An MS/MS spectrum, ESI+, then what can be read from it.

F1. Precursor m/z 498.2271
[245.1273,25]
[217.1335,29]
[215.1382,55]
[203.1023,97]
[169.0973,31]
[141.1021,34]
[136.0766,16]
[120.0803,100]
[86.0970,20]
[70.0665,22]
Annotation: Small ions: 141.1021 C7H13N2O+. No formula scored well. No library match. RT = 3.4 min

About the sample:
Sample origin: Mus musculus
Acquired on: impact
Method: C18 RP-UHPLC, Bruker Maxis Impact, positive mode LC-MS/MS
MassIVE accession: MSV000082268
